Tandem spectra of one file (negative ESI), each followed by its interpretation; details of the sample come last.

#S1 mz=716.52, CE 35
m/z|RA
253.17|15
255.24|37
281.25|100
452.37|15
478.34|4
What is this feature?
Ion formula probably C39H75NO8P-. Observed at 78.6 min.

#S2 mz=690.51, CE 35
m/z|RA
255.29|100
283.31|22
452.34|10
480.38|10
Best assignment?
Ion formula probably C37H73NO8P-. Observed at 81.1 min.

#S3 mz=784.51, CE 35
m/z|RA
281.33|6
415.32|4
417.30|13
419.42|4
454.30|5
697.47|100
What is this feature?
Ion formula probably C42H75NO10P-. Observed at 79.7 min.

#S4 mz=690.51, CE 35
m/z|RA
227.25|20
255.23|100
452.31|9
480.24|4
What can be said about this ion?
Tentatively the lipid PE 32:0 (C37H74NO8P, [M-H]-). Observed at 78.6 min.

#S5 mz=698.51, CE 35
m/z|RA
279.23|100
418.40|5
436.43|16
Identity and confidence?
Likely formula C39H74NO7P ([M-H]-, ion C39H73NO7P-). Class: Glycerophospholipids. Estimated probability 0.88. Observed at 81.4 min.

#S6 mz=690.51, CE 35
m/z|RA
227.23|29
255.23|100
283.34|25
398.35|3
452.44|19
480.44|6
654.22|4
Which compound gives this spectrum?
The ion is C37H73NO8P-. Estimated probability 0.91. Observed at 80.1 min.

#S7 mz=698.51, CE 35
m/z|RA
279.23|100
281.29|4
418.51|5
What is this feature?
Probably PE O-34:3, C39H74NO7P, as [M-H]-. Estimated probability 0.75. Observed at 80.5 min.

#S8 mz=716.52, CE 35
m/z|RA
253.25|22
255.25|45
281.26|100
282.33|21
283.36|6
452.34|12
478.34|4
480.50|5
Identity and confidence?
Ion formula probably C39H75NO8P-. This scan alone may not settle the call. Observed at 81.3 min.

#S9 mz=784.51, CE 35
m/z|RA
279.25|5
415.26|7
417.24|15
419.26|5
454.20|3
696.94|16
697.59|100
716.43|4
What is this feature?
Ion formula probably C42H75NO10P-. Observed at 79.8 min.

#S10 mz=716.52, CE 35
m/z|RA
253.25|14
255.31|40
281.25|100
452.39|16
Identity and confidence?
Ion formula probably C39H75NO8P-. This scan alone may not settle the call. Observed at 78.8 min.

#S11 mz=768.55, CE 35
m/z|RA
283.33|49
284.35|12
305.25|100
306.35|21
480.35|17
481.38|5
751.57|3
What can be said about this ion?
Tentatively the lipid PE 38:3 (C43H80NO8P, [M-H]-). Estimated probability 0.53. Observed at 80.3 min.

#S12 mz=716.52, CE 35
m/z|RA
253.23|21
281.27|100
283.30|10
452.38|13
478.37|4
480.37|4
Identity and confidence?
Ion formula probably C39H75NO8P-. This ion alone may not settle the call. Observed at 80.5 min.

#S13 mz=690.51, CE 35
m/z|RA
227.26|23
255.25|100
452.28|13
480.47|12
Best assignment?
Ion formula probably C37H73NO8P-. This scan alone may not settle the call. Observed at 81.9 min.

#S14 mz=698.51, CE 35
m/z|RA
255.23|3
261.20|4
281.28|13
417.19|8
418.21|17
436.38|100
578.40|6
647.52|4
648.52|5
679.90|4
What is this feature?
Likely formula C39H74NO7P ([M-H]-, ion C39H73NO7P-). This scan alone may not settle the call. Estimated probability 0.82. Observed at 81.4 min.

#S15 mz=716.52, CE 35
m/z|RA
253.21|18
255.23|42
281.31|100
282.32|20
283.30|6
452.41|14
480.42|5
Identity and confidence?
Ion formula probably C39H75NO8P-. Observed at 79.0 min.

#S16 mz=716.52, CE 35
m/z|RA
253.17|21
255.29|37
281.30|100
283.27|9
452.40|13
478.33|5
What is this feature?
Ion formula probably C39H75NO8P-. Observed at 81.0 min.

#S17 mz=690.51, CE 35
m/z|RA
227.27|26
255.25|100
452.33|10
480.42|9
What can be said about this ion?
Ion formula probably C37H73NO8P-. This scan alone may not settle the call. Observed at 82.0 min.

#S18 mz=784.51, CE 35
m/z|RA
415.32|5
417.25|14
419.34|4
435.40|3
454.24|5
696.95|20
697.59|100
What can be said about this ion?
Ion formula probably C42H75NO10P-. Observed at 82.0 min.

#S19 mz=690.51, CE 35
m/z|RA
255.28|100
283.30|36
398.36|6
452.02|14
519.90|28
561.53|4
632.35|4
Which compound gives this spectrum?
Ion formula probably C37H73NO8P-. Observed at 80.2 min.

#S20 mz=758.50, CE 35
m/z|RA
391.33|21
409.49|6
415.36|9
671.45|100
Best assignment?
Ion formula probably C40H73NO10P-. Observed at 81.5 min.

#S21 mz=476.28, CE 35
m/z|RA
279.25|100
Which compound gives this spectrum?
Tentatively the lipid LPE 18:2 (C23H44NO7P, [M-H]-). This scan alone may not settle the call. Estimated probability 0.66. Observed at 80.4 min.

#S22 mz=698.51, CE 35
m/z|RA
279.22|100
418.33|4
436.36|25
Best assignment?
Ion formula probably C39H73NO7P-. This scan alone may not settle the call. Observed at 80.4 min.

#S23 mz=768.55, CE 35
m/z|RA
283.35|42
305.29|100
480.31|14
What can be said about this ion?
Ion formula probably C43H79NO8P-. Observed at 80.7 min.

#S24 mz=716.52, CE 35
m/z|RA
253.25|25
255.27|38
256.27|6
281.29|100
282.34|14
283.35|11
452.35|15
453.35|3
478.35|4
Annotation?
Ion formula probably C39H75NO8P-. This scan alone may not settle the call. Observed at 81.2 min.

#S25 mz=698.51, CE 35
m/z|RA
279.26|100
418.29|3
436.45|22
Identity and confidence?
Likely formula C39H74NO7P ([M-H]-, ion C39H73NO7P-). This scan alone may not settle the call. Estimated probability 0.82. Observed at 81.3 min.

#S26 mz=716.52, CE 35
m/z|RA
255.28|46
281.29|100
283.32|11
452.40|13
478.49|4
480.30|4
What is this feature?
Ion formula probably C39H75NO8P-. This scan alone may not settle the call. Observed at 81.4 min.

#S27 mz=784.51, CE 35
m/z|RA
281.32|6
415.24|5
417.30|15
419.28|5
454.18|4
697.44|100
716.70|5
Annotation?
Tentatively the lipid PS 36:3 (C42H76NO10P, [M-H]-). Estimated probability 0.55. Observed at 81.1 min.

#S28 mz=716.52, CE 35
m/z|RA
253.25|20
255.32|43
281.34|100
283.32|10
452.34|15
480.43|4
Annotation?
Ion formula probably C39H75NO8P-. This ion alone may not settle the call. Observed at 80.5 min.

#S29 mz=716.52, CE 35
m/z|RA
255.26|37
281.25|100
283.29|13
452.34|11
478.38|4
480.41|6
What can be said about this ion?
Ion formula probably C39H75NO8P-. Observed at 81.3 min.

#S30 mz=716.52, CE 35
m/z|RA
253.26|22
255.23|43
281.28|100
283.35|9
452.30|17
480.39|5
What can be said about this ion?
Ion formula probably C39H75NO8P-. Observed at 80.9 min.

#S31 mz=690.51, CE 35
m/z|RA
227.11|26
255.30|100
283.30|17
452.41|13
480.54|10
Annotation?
Ion formula probably C37H73NO8P-. Observed at 80.7 min.

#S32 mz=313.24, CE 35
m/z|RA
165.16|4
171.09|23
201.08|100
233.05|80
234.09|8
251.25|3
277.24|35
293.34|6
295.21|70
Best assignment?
Ion formula probably C18H33O4-. This scan alone may not settle the call. Observed at 78.9 min.

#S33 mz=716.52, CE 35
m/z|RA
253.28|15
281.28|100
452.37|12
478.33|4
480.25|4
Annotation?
Ion formula probably C39H75NO8P-. This scan alone may not settle the call. Observed at 78.7 min.

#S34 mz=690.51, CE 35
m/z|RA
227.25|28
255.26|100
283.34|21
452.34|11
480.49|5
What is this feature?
Ion formula probably C37H73NO8P-. Observed at 80.6 min.

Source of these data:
Listed for the study as a whole: food metagenome, blank sample
Acquired on: LTQ-FT (Thermo Fisher Scientific)
Sample metadata: organism: food metagenome; food: Cheeses (processed)
Title: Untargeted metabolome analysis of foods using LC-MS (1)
